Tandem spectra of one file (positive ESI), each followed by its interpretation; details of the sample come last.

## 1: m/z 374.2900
over 50%: 88.0763 [C4H10NO+]
5 to 20%: 70.0660 [C4H8N+]	86.0971 [C5H12N+]	188.1649 [C10H22NO2+ (C10H18O3 lost)]	260.1861 [C13H26NO4+ (C7H14O lost)]
up to 5%: 62.0609	116.0710	374.2906 [C20H40NO5+ precursor]
Interpretation: C20H40NO5+; most likely C20H39NO5 as [M+H]+. No structure assigned. This scan alone may not settle the call. Estimated probability 0.76. RT 632 s.

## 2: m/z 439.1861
over 50%: 72.0816 [C4H10N+]	201.0549 [C12H9O3+]	323.0917 [C19H15O5+ (C5H12N2O lost)]	422.1603 [C24H24NO6+ (NH3 lost)]
20 to 50%: 256.0607 [C14H10NO4+ (C10H17NO2 lost)]	439.1855 [C24H27N2O6+ precursor]
5 to 20%: 70.0659 [C4H8N+]	84.0814 [C5H10N+]	89.0603	116.0710 [C5H10NO2+]	127.0505 [C5H7N2O2+]	130.0866 [C6H12NO2+]	131.0858 [C10H11+]	133.0862	209.1173 [C12H17O3+]	225.1240 [C11H17N2O3+]	245.0473	291.0660 [C18H11O4+ (C6H16N2O2 lost)]	293.2120	297.1125 [C18H17O4+ (C6H10N2O2 lost)]	298.1079 [C17H16NO4+ (C7H11NO2 lost)]	394.1656 [C23H24NO5+ (CH3NO lost)]
Interpretation: C24H27N2O6+; most likely C24H26N2O6 as [M+H]+. No structure assigned. This scan alone may not settle the call. Estimated probability 0.77. RT 633 s.

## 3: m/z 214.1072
over 50%: 137.0599 [C8H9O2+ (C2H7NO2 lost)]	177.1641
20 to 50%: 99.0810 [C6H11O+ (C4H5NO3 lost)]	107.0860 [C8H11+ (C2H5NO4 lost)]	121.1016 [C9H13+ (CH3NO4 lost)]	178.1675
5 to 20%: 81.0706 [C6H9+ (C4H7NO4 lost)]	83.0862 [C6H11+ (C4H5NO4 lost)]	93.0705 [C7H9+ (C3H7NO4 lost)]	95.0861 [C7H11+ (C3H5NO4 lost)]	108.0894	109.0653 [C7H9O+ (C3H7NO3 lost)]	109.1017 [C8H13+ (C2H3NO4 lost)]	111.0809 [C7H11O+ (C3H5NO3 lost)]	122.1049	125.0964 [C8H13O+ (C2H3NO3 lost)]	135.1172	136.1205	168.1019 [C9H14NO2+ (CH2O2 lost)]	179.0706 [C10H11O3+ (H2O + NH3 lost)]	195.1749	196.1332
Interpretation: C10H16NO4+; most likely C10H12O4 as [M+NH4]+. No structure assigned. This scan alone may not settle the call. Estimated probability 0.88. RT 634 s.

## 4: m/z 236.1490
over 50%: 109.1015 [C8H13+ (C2H9NO5 lost)]	155.1067 [C9H15O2+ (CH7NO3 lost)]	173.1174 [C9H17O3+ (CH5NO2 lost)]
20 to 50%: 127.1120 [C8H15O+ (C2H7NO4 lost)]
5 to 20%: 137.0962 [C9H13O+ (CH9NO4 lost)]	165.0912 [C10H13O2+ (H9NO3 lost)]	192.0852	201.1122 [C10H17O4+ (H2O + NH3 lost)]	218.1006
up to 5%: 67.0550 [C5H7+ (C5H15NO5 lost)]	81.0706	83.0862	93.0704	95.0860 [C7H11+ (C3H11NO5 lost)]	107.0859	119.0858	121.1014	156.1100	172.0970 [C8H14NO3+ (C2H8O2 lost)]	183.1020	190.0867	208.0603
Interpretation: Tentatively 2-Hydroxydecanedioic acid, O=C(O)CCCCCCCC(O)C(=O)O (C10H18O5, [M+NH4]+). Estimated probability 0.52. RT 634 s.
Chance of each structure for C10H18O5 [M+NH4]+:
2-Hydroxydecanedioic acid, O=C(O)CCCCCCCC(O)C(=O)O, p=52%
something else, p=48%

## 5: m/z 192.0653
over 50%: 146.0602 [C9H8NO+ (CH2O2 lost)]
5 to 20%: 131.0859	133.1015	174.0553 [C10H8NO2+ (H2O lost)]	192.0658 [C10H10NO3+ precursor]
up to 5%: 99.0810	130.0654	132.0892	145.1015	146.1056	147.0637
Interpretation: C10H10NO3+; most likely C10H9NO3 as [M+H]+. No structure assigned. This scan alone may not settle the call. Estimated probability 0.93. RT 634 s.
Chance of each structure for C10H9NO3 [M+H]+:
5-hydroxyindole-3-acetic acid, O=C(O)Cc1c[nH]c2ccc(O)cc12, p=39%
(2-oxo-2,3-dihydro-1H-indol-3-yl)acetic acid, O=C(O)CC1C(O)=Nc2ccccc21, p=11%
something else, p=50%

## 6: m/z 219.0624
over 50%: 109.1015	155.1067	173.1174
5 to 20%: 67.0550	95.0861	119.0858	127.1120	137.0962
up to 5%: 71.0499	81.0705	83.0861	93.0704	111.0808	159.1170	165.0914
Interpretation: Fragments with one fitting formula: 119.0858 C9H11+, 95.0861 C7H11+, 67.0550 C5H7+. RT 635 s.

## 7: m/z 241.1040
over 50%: 139.1119 [C9H15O+ (CH3NaO4 lost)]	223.1327	241.1050 [C10H18NaO5+ precursor]
20 to 50%: 121.1015 [C9H13+ (CH5NaO5 lost)]	123.0807 [C8H11O+ (C2H7NaO4 lost)]	139.0755 [C8H11O2+ (C2H7NaO3 lost)]	163.1119	177.1277	195.1002 [C9H16NaO3+ (CH2O2 lost)]	195.1380	205.1227
5 to 20%: 95.0861 [C7H11+ (C3H7NaO5 lost)]	107.0859 [C8H11+ (C2H7NaO5 lost)]	123.1172 [C9H15+ (CH3NaO5 lost)]	135.0806 [C9H11O+ (CH7NaO4 lost)]	135.1171	137.0964 [C9H13O+ (CH5NaO4 lost)]	149.1327	159.1171	163.0756 [C10H11O2+ (H7NaO3 lost)]	177.0917	223.0983
Interpretation: Ion formula probably C10H18NaO5+. This ion alone may not settle the call. Estimated probability 0.88. RT 635 s.

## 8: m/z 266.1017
over 50%: 120.0811 [C8H10N+ (C5H6O5 lost)]
20 to 50%: 202.0866 [C12H12NO2+ (CH2O2 + H2O lost)]
5 to 20%: 100.0762 [C5H10NO+ (C8H6O4 lost)]	101.0238 [C4H5O3+ (C9H11NO2 lost)]	101.0602 [C5H9O2+ (C8H7NO3 lost)]	107.0496 [C7H7O+ (C6H9NO4 lost)]	118.0867 [C5H12NO2+ (C8H4O3 lost)]	121.1015 [C9H13+ (C4H3NO5 lost)]	123.0808 [C8H11O+ (C5H5NO4 lost)]	130.0654 [C9H8N+ (C4H8O5 lost)]	166.0864 [C9H12NO2+ (C4H4O3 lost)]	191.0706 [C11H11O3+ (C2H5NO2 lost)]
up to 5%: 59.0500 [C3H7O+]	93.0705	95.0862	119.0859	131.0495 [C9H7O+ (C4H9NO4 lost)]	149.0601	192.1020	220.0971 [C12H14NO3+ (CH2O2 lost)]	230.0817	248.1310
Interpretation: Tentatively N-succinyl-phenylalanine, O=C(O)CCC(=O)NC(Cc1ccccc1)C(=O)O (C13H15NO5, [M+H]+). Estimated probability 0.61. RT 636 s.
Chance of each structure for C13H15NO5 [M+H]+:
N-succinyl-phenylalanine, O=C(O)CCC(=O)NC(Cc1ccccc1)C(=O)O, p=61%
something else, p=39%

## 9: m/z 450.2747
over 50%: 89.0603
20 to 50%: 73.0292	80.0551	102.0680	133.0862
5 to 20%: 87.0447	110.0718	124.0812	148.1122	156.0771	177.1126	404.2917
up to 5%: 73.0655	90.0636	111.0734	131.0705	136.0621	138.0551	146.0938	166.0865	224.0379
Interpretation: Fragments with one fitting formula: 156.0771 C6H10N3O2+, 148.1122 C10H14N+, 89.0603 C4H9O2+, 87.0447 C4H7O2+, 73.0292 C3H5O2+. RT 636 s.

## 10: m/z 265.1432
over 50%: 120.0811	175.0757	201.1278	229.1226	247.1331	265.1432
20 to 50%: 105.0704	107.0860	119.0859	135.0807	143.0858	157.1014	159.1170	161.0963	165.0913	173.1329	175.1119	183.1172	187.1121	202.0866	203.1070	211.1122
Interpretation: Losses from the precursor: H2O to 247.1331, 2 H2O to 229.1226, CH2O2 + H2O to 201.1278, C6H10O4 to 119.0859. Fragments with one fitting formula: 173.1329 C13H17+, 159.1170 C12H15+, 157.1014 C12H13+, 143.0858 C11H11+, 120.0811 C8H10N+, 119.0859 C9H11+, 107.0860 C8H11+, 105.0704 C8H9+. RT 636 s.

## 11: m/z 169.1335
over 50%: 109.0651 [C7H9O+ (C2H8N2 lost)]	124.1123 [C8H14N+ (CH3NO lost)]	133.1013
20 to 50%: 79.0549 [C6H7+ (C3H10N2O lost)]	81.0705 [C6H9+ (C3H8N2O lost)]	91.0547 [C7H7+ (C2H10N2O lost)]	107.0859 [C8H11+ (CH6N2O lost)]	109.1015 [C8H13+ (CH4N2O lost)]	111.0444	121.0650	123.0708	123.0806 [C8H11O+ (CH6N2 lost)]	151.1118	152.1070 [C9H14NO+ (NH3 lost)]
5 to 20%: 67.0550 [C5H7+ (C4H10N2O lost)]	93.0704 [C7H9+ (C2H8N2O lost)]	95.0860 [C7H11+ (C2H6N2O lost)]	105.0703 [C8H9+ (CH8N2O lost)]	122.0684	123.1171	127.0755	151.0756
Interpretation: C9H17N2O+; most likely C9H16N2O as [M+H]+. No structure assigned. Estimated probability 0.77. RT 637 s.

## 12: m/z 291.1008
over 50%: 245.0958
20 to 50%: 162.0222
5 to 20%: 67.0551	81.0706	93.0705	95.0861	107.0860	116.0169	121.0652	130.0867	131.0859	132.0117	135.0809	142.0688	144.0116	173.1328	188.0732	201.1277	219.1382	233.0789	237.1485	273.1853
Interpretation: Losses from the precursor: CH2O2 to 245.0958. Candidate ion formulas, none certain: C11H19N2O5S+ (76% of fragment height). If right, neutral C11H18N2O5S, [M+H]+. If C11H19N2O5S+: fragments: 245.0958 C10H17N2O3S+, 162.0222 C5H8NO3S+, 144.0116 C5H6NO2S+, 142.0688 C7H12NS+, 135.0809 C9H11O+, 132.0117 C4H6NO2S+, 131.0859 C10H11+, 130.0867 C6H12NO2+, 121.0652 C8H9O+, 116.0169 C4H6NOS+, 107.0860 C8H11+, 95.0861 C7H11+, 93.0705 C7H9+, 81.0706 C6H9+, 67.0551 C5H7+. RT 637 s.

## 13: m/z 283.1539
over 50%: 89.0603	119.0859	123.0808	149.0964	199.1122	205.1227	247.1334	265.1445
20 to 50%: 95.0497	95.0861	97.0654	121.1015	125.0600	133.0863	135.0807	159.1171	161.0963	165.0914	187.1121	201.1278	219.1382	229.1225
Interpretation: Losses from the precursor: H2O to 265.1445, 2 H2O to 247.1334, 3 H2O to 229.1225, CH2O2 + H2O to 219.1382. Fragments with one fitting formula: 159.1171 C12H15+, 121.1015 C9H13+, 119.0859 C9H11+, 97.0654 C6H9O+, 95.0861 C7H11+, 95.0497 C6H7O+, 89.0603 C4H9O2+. RT 639 s.

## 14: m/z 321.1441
over 50%: 285.1236 [C16H17N2O3+ (2 H2O lost)]
20 to 50%: 258.1129 [C15H16NO3+ (CH5NO2 lost)]
5 to 20%: 243.1132 [C14H15N2O2+ (C2H6O3 lost)]	257.1289 [C15H17N2O2+ (CH2O2 + H2O lost)]
up to 5%: 130.0655	188.0708	211.0756	275.1035	285.0576	303.1344 [C16H19N2O4+ (H2O lost)]	304.1181
Interpretation: C16H21N2O5+; most likely C16H20N2O5 as [M+H]+. No structure assigned. Estimated probability 0.86. RT 640 s.

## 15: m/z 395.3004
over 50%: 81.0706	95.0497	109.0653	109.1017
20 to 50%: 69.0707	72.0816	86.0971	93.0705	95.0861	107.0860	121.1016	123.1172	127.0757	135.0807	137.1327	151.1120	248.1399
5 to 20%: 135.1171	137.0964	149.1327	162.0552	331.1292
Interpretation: Fragments with one fitting formula: 149.1327 C11H17+, 137.1327 C10H17+, 135.1171 C10H15+, 123.1172 C9H15+, 121.1016 C9H13+, 109.1017 C8H13+, 109.0653 C7H9O+, 107.0860 C8H11+, 95.0861 C7H11+, 95.0497 C6H7O+, 93.0705 C7H9+, 86.0971 C5H12N+, 81.0706 C6H9+, 72.0816 C4H10N+, 69.0707 C5H9+. RT 640 s.

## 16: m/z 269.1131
over 50%: 167.1068 [C10H15O2+ (C2H2N2O3 lost)]	179.1185 [C10H15N2O+ (C2H2O4 lost)]	205.0976 [C11H13N2O2+ (CH2O2 + H2O lost)]
20 to 50%: 80.0501 [C5H6N+ (C7H11NO5 lost)]
5 to 20%: 72.0815 [C4H10N+ (C8H7NO5 lost)]	81.0706 [C6H9+ (C6H8N2O5 lost)]	93.0704 [C7H9+ (C5H8N2O5 lost)]	95.0861 [C7H11+ (C5H6N2O5 lost)]	107.0859 [C8H11+ (C4H6N2O5 lost)]	111.0444 [C6H7O2+ (C6H10N2O3 lost)]	119.0859 [C9H11+ (C3H6N2O5 lost)]	121.1015 [C9H13+ (C3H4N2O5 lost)]	123.0807 [C8H11O+ (C4H6N2O4 lost)]	135.0807 [C9H11O+ (C3H6N2O4 lost)]	145.1013 [C11H13+ (CH4N2O5 lost)]	149.0963 [C10H13O+ (C2H4N2O4 lost)]	153.0547 [C8H9O3+ (C4H8N2O2 lost)]	187.1122	191.1070	209.1173	215.1431	233.1537
Interpretation: C12H17N2O5+; most likely C12H16N2O5 as [M+H]+. No structure assigned. Estimated probability 0.82. RT 641 s.
Chance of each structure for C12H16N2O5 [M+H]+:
CC(C)C(NC(=O)Cn1cccc1C(=O)O)C(=O)O (in silico), p=22%
something else, p=78%

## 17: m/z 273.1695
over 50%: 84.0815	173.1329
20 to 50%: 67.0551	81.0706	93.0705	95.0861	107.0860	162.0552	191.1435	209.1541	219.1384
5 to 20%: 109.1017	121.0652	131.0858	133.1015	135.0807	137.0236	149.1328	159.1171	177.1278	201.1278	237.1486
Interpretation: Losses from the precursor: 2 H2O to 237.1486, 3 H2O to 219.1384, CH2O2 + H2O to 209.1541. Fragments with one fitting formula: 173.1329 C13H17+, 149.1328 C11H17+, 109.1017 C8H13+, 107.0860 C8H11+, 95.0861 C7H11+, 93.0705 C7H9+, 84.0815 C5H10N+, 81.0706 C6H9+, 67.0551 C5H7+. RT 641 s.

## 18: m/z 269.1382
over 50%: 167.1070 [C10H15O2+ (C4H6O3 lost)]	179.1184	205.0977
20 to 50%: 81.0706 [C6H9+ (C8H12O5 lost)]	93.0705 [C7H9+ (C7H12O5 lost)]	95.0862 [C7H11+ (C7H10O5 lost)]	107.0860 [C8H11+ (C6H10O5 lost)]	111.0445 [C6H7O2+ (C8H14O3 lost)]	121.1015 [C9H13+ (C5H8O5 lost)]	123.0808 [C8H11O+ (C6H10O4 lost)]	135.0807 [C9H11O+ (C5H10O4 lost)]	145.1014 [C11H13+ (C3H8O5 lost)]	149.0964 [C10H13O+ (C4H8O4 lost)]	153.0551 [C8H9O3+ (C6H12O2 lost)]	163.1120 [C11H15O+ (C3H6O4 lost)]	187.1123 [C13H15O+ (CH6O4 lost)]	187.1485	191.1071 [C12H15O2+ (C2H6O3 lost)]	205.1224 [C13H17O2+ (CH2O2 + H2O lost)]	209.1175 [C12H17O3+ (C2H4O2 lost)]	233.1174 [C14H17O3+ (2 H2O lost)]	233.1537
Interpretation: The ion is C14H21O5+. This scan alone may not settle the call. Estimated probability 0.97. RT 642 s.

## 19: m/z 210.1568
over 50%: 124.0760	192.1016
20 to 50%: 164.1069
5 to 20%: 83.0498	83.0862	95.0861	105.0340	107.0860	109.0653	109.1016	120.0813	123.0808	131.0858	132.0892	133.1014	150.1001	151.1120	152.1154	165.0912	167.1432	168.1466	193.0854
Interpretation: The ion is C13H21O2+. The selected precursor is its M+1 isotope peak. RT 642 s.

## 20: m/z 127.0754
over 50%: 81.0706 [C6H9+ (CH2O2 lost)]	109.1016	127.0757 [C7H11O2+ precursor]
20 to 50%: 57.0344 [C3H5O+ (C4H6O lost)]	67.0551 [C5H7+ (C2H4O2 lost)]	69.0707 [C5H9+ (C2H2O2 lost)]	85.0655 [C5H9O+ (C2H2O lost)]	109.0652 [C7H9O+ (H2O lost)]
5 to 20%: 55.0552 [C4H7+ (C3H4O2 lost)]	57.0709 [C4H9+ (C3H2O2 lost)]	71.0500 [C4H7O+ (C3H4O lost)]	79.0550 [C6H7+ (CH4O2 lost)]	81.0342 [C5H5O+ (C2H6O lost)]	82.0658	83.0498 [C5H7O+ (C2H4O lost)]	85.0290 [C4H5O2+ (C3H6 lost)]	99.0810 [C6H11O+ (CO lost)]	109.0289
up to 5%: 69.0343 [C4H5O+ (C3H6O lost)]	83.0861	99.0448	110.1047
Interpretation: C7H11O2+; most likely C7H10O2 as [M+H]+. No structure assigned. Estimated probability 0.87. RT 643 s.

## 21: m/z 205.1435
over 50%: 81.0706 [C6H9+ (C4H12O4 lost)]	123.1172 [C9H15+ (CH6O4 lost)]	188.0345
20 to 50%: 67.0551 [C5H7+ (C5H14O4 lost)]
5 to 20%: 87.0447 [C4H7O2+ (C6H14O2 lost)]	95.0861 [C7H11+ (C3H10O4 lost)]	141.1276 [C9H17O+ (CH2O2 + H2O lost)]
up to 5%: 55.0552	69.0707	72.0815	83.0862	85.0655	97.1018	109.1017 [C8H13+ (C2H8O4 lost)]	118.0868	145.1013	146.0604	149.0238	159.1172	159.1381
Interpretation: C10H21O4+; most likely C10H20O4 as [M+H]+. No structure assigned. Estimated probability 0.97. RT 643 s.
Chance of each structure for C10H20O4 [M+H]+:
2,10-dihydroxydecanoic acid, O=C(O)C(O)CCCCCCCCO, p=15%
something else, p=85%

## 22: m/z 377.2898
over 50%: 85.0655 [C5H9O+]	95.0497 [C6H7O+]
20 to 50%: 81.0706 [C6H9+]	95.0861 [C7H11+]	109.1016 [C8H13+]
5 to 20%: 67.0551 [C5H7+]	69.0707 [C5H9+]	93.0705 [C7H9+]	97.0654 [C6H9O+]	105.0704 [C8H9+]	107.0861 [C8H11+]	109.0653 [C7H9O+]	119.0859 [C9H11+]	121.1016 [C9H13+]	123.1172 [C9H15+]	125.0965 [C8H13O+]	133.1015 [C10H13+]	135.1172 [C10H15+]	147.1172 [C11H15+]	149.1328 [C11H17+]	159.1172 [C12H15+]	243.0882
Interpretation: Ion formula probably C20H41O6+. This spectrum alone may not be enough to confirm it. Estimated probability 0.56. RT 645 s.

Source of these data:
Organism: Mus musculus
MS platform: Q-Exactive
Study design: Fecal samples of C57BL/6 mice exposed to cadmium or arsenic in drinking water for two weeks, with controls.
Strain: C57BL/6
Medium: drinking water
Method: nanoLC Q-Exactive positive DDA
Material: feces
Time: 2 weeks exposure
Study: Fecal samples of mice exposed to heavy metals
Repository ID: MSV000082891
